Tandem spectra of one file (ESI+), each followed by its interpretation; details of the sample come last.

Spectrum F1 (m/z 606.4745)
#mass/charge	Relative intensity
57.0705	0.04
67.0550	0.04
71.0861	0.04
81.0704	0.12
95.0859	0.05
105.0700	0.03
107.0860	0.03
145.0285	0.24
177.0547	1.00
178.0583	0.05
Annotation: Small ions: 95.0859 C7H11+, 81.0704 C6H9+. RT 8.7 min.

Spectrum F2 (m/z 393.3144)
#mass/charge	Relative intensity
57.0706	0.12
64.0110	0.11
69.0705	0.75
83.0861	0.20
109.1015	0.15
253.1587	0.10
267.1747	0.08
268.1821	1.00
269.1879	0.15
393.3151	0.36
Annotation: Small ions: 109.1015 C8H13+, 83.0861 C6H11+, 69.0705 C5H9+, 57.0706 C4H9+. RT 9.0 min.

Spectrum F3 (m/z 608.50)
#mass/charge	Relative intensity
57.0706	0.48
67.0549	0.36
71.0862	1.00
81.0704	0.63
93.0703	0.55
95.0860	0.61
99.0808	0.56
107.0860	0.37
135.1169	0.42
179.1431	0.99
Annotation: Small ions: 107.0860 C8H11+, 99.0808 C6H11O+, 95.0860 C7H11+, 93.0703 C7H9+, 81.0704 C6H9+, 71.0862 C5H11+, 67.0549 C5H7+, 57.0706 C4H9+. RT 9.2 min.

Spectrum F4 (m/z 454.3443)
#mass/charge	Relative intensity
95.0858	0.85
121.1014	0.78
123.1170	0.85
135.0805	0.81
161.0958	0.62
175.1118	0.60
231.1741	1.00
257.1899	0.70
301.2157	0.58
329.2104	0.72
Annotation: Small ions: 123.1170 C9H15+, 95.0858 C7H11+. RT 9.2 min.

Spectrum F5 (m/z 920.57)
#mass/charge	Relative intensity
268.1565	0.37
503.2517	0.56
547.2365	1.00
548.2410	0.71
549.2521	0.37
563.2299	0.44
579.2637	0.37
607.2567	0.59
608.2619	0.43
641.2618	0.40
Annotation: Not annotated. RT 9.4 min.

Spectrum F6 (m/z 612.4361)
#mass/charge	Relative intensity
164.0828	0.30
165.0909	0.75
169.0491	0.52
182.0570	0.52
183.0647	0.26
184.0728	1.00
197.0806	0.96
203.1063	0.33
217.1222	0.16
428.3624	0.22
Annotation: Unknown. RT 9.5 min.

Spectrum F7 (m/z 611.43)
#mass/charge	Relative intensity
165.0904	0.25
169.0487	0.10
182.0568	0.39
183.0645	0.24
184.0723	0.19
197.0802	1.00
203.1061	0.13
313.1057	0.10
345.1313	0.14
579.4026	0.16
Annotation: Unassigned. RT 9.6 min.

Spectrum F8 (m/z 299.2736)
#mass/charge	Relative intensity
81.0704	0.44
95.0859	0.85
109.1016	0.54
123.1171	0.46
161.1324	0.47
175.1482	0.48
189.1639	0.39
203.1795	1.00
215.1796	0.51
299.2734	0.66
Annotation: Small ions: 161.1324 C12H17+, 123.1171 C9H15+, 109.1016 C8H13+, 95.0859 C7H11+, 81.0704 C6H9+. RT 10.2 min.

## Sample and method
Organism or sample type: Euphorbiaceae
MS platform: Q-Exactive Plus
Preparation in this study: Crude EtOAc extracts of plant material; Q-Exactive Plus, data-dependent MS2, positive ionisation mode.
Material: plant crude extract
Extract: ethyl acetate
Method: Q-Exactive Plus, ddMS2, positive mode
Setting: New Caledonia
Dataset: New Caledonian Euphorbiaceae part1
